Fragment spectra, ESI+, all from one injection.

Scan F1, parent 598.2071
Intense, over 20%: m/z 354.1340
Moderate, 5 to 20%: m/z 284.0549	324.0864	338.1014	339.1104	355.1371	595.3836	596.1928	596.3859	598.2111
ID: Tentative composition C34H32NO9+. Retention time: 484 s.
Peaks:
  284.0549 = C15H10NO5+
  324.0864 = C18H14NO5+
  338.1014 = C19H16NO5+
  354.1340 = C20H20NO5+
  598.2111 = precursor

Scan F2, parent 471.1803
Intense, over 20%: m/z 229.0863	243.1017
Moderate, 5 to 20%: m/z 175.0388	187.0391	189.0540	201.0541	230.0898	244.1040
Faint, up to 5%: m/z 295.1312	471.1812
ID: C29H27O6+; most likely C29H26O6 as [M+H]+. No structure assigned. Likely class: Coumarins and derivatives. Retention time: 484 s.
Peaks:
  175.0388 = C10H7O3+
  187.0391 = C11H7O3+
  189.0540 = C11H9O3+
  201.0541 = C12H9O3+
  229.0863 = C14H13O3+
  243.1017 = C15H15O3+
  295.1312 = C19H19O3+
  471.1812 = precursor

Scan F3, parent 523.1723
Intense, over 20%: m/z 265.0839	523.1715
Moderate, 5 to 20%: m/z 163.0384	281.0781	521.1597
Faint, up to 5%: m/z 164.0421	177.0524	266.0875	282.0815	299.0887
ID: Tentative composition C30H28NaO7+. Retention time: 492 s.
Peaks:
  163.0384 = C9H7O3+
  177.0524 = C8H10NaO3+
  265.0839 = C15H14NaO3+
  281.0781 = C15H14NaO4+
  299.0887 = C15H16NaO5+
  523.1715 = precursor

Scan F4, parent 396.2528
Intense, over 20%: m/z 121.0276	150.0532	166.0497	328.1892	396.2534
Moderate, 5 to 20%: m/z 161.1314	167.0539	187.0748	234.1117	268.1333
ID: Tentative composition C25H34NO3+. Retention time: 496 s.
Peaks:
  121.0276 = C7H5O2+
  161.1314 = C12H17+
  166.0497 = C8H8NO3+
  187.0748 = C12H11O2+
  234.1117 = C13H16NO3+
  268.1333 = C17H18NO2+
  328.1892 = C20H26NO3+
  396.2534 = precursor

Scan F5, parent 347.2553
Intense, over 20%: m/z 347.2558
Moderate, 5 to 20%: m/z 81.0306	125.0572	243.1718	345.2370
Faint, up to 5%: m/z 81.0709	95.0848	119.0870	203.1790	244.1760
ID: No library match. Formula: undetermined. Fragments with one fitting formula: 95.0848 C7H11+. Retention time: 502 s.

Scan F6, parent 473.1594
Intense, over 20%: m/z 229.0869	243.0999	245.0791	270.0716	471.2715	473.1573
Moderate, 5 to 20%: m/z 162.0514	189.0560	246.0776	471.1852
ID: Tentative composition C28H25O7+. Retention time: 503 s.

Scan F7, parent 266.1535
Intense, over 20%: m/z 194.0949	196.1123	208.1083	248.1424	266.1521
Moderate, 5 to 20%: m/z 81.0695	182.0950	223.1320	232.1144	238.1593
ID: Tentative composition C18H20NO+. Retention time: 506 s.

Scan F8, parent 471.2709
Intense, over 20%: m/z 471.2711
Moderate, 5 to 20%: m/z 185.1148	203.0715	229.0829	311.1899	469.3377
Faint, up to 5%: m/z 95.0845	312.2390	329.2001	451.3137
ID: Tentative composition C26H40NaO6+. A better scan would help confirm this. Retention time: 506 s.

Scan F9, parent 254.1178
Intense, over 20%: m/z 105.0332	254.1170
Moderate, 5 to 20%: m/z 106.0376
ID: Composition C16H16NO2+; not identified further. A better scan would help confirm this. Retention time: 507 s.
Peaks:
  105.0332 = C7H5O+
  254.1170 = precursor

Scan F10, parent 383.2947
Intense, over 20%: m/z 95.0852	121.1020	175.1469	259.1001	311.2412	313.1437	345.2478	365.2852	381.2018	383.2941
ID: Tentative composition C26H39O2+. Retention time: 510 s.

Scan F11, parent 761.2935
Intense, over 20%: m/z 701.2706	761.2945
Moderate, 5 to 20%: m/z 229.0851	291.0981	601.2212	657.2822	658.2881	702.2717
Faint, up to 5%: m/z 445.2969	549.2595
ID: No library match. Formula: undetermined. Mass differences fit C2H4O2 to 701.2706. Retention time: 511 s.

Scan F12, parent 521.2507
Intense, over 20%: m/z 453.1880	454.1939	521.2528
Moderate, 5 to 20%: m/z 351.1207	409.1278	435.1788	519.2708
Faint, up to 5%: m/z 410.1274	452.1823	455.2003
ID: C29H38NaO7+; most likely C29H38O7 as [M+Na]+. No structure assigned. Retention time: 534 s.
Peaks:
  453.1880 = C24H30NaO7+
  521.2528 = precursor

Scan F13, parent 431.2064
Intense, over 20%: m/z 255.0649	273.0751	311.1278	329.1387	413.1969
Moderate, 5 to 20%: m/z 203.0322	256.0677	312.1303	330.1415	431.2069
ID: C24H31O7+; most likely C24H30O7 as [M+H]+. No structure assigned. Likely class: Coumarins and derivatives. Retention time: 536 s.
Peaks:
  255.0649 = C15H11O4+
  273.0751 = C15H13O5+
  311.1278 = C19H19O4+
  329.1387 = C19H21O5+
  413.1969 = C24H29O6+
  431.2069 = precursor

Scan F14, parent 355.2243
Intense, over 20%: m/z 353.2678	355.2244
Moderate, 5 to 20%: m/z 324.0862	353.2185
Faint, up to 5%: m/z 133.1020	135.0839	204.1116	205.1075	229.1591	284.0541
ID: Composition C21H32NaO3+; not identified further. Another ion of the same compound would help confirm this. Retention time: 544 s.

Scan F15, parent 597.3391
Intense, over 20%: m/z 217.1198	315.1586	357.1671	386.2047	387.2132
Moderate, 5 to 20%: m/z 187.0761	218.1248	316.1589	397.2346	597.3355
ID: Tentative composition C33H50NaO8+. Retention time: 546 s.
Peaks:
  217.1198 = C12H18NaO2+
  315.1586 = C19H23O4+
  386.2047 = C21H31NaO5+•
  387.2132 = C21H32NaO5+
  597.3355 = precursor

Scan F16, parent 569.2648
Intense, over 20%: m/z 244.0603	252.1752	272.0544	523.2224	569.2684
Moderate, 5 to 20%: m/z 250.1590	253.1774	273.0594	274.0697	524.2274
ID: Tentative composition C34H37N2O6+. Retention time: 563 s.
Peaks:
  244.0603 = C13H10NO4+
  250.1590 = C18H20N+
  252.1752 = C18H22N+
  272.0544 = C14H10NO5+
  274.0697 = C14H12NO5+
  523.2224 = C32H31N2O5+
  569.2684 = precursor

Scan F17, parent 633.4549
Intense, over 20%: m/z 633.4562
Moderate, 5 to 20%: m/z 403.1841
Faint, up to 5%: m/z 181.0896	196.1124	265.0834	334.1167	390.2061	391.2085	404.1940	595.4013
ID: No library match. Formula: undetermined. Retention time: 563 s.

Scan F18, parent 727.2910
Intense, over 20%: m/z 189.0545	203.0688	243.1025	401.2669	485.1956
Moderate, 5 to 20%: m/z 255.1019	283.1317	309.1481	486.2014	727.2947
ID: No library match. Formula: undetermined. Retention time: 567 s.

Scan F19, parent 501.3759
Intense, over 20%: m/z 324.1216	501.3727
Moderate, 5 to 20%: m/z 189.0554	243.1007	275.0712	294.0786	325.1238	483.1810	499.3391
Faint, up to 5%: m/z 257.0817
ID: Tentative composition C26H54NaO7+. Another ion of the same compound would help confirm this. Retention time: 568 s.

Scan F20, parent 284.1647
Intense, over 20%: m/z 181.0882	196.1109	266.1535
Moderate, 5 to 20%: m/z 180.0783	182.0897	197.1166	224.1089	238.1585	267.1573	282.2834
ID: C18H22NO2+; most likely C18H21NO2 as [M+H]+. No structure assigned. A better scan would help confirm this. Retention time: 574 s.
Peaks:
  181.0882 = C13H11N+•
  196.1109 = C14H14N+
  238.1585 = C17H20N+
  266.1535 = C18H20NO+

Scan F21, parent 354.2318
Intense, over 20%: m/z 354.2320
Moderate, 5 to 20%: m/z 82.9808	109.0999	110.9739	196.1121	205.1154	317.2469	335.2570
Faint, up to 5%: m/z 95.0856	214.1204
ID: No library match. Formula: undetermined. Fragments with one fitting formula: 95.0856 C7H11+. Retention time: 576 s.

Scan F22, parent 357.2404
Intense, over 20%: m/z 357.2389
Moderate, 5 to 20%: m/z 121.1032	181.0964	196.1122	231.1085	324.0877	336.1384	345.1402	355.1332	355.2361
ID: Composition C21H34NaO3+; not identified further. Another ion of the same compound would help confirm this. Retention time: 579 s.

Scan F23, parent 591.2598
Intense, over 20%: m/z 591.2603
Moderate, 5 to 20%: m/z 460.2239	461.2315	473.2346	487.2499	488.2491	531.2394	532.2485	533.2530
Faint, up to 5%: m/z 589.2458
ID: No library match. Formula: undetermined. Mass differences fit C2H4O2 to 531.2394. Retention time: 585 s.

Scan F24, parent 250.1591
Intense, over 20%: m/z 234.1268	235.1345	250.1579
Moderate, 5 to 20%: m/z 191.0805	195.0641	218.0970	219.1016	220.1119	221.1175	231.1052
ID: Composition C18H20N+; not identified further. Retention time: 586 s.

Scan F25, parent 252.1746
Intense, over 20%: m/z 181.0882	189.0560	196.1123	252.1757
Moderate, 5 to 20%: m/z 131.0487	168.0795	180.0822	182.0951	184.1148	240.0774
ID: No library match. Formula: undetermined. Mass differences fit C4H8 to 196.1123. Retention time: 592 s.

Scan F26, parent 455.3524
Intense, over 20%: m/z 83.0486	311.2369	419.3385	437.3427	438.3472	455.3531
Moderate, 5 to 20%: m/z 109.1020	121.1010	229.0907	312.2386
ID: Composition C30H47O3+; not identified further. A better scan would help confirm this. Retention time: 593 s.

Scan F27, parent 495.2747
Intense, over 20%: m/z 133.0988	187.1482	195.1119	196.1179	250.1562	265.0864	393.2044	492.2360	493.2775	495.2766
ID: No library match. Formula: undetermined. Retention time: 602 s.

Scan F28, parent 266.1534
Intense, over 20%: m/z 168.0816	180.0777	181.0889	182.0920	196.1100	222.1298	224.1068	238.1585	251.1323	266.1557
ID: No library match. Formula: undetermined. Mass differences fit CO to 238.1585, C3H6 to 224.1068. Retention time: 604 s.

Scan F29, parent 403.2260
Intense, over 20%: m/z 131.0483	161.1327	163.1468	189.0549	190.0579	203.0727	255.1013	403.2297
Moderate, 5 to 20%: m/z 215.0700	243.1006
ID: Tentative composition C27H31O3+. Retention time: 613 s.
Peaks:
  131.0483 = C9H7O+
  161.1327 = C12H17+
  163.1468 = C12H19+
  189.0549 = C11H9O3+
  215.0700 = C13H11O3+
  243.1006 = C15H15O3+
  255.1013 = C16H15O3+
  403.2297 = precursor
Possible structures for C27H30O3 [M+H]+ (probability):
  0.38 CC(C)=CCCC(C)=CCOc1ccc2c(C)c(Cc3ccccc3)c(=O)oc2c1
  0.62 something else

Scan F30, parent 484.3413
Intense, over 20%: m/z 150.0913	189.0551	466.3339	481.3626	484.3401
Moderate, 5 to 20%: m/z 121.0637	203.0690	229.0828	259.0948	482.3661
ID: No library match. Formula: undetermined. Fragments with one fitting formula: 150.0913 C9H12NO+. Retention time: 614 s.

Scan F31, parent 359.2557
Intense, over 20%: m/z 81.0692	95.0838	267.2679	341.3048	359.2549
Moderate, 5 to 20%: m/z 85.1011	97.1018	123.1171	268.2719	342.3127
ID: C21H36NaO3+; most likely C21H36O3 as [M+Na]+. No structure assigned. Another ion of the same compound would help confirm this. Retention time: 615 s.
Peaks:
  81.0692 = C6H9+
  85.1011 = C6H13+
  97.1018 = C7H13+
  123.1171 = C9H15+
  267.2679 = C18H35O+
  359.2549 = precursor

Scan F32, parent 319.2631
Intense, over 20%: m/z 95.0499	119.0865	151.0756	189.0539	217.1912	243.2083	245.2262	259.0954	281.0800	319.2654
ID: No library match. Formula: undetermined. Fragments with one fitting formula: 151.0756 C9H11O2+. Retention time: 615 s.

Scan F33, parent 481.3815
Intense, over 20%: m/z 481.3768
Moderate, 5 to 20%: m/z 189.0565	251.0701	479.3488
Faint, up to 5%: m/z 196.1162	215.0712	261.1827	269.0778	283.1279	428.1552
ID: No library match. Formula: undetermined. Retention time: 619 s.

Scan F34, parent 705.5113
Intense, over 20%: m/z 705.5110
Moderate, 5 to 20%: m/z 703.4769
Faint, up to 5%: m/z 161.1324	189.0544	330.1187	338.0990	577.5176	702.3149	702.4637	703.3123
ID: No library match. Formula: undetermined. Fragments with one fitting formula: 161.1324 C12H17+. Retention time: 623 s.

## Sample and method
Source: Citrus sinensis
Mass spectrometer: maXis 4G
Preparation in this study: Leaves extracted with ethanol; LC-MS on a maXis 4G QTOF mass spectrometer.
Method: maXis 4G LC-MS
Extract: ethanol
Material: leaf
Project: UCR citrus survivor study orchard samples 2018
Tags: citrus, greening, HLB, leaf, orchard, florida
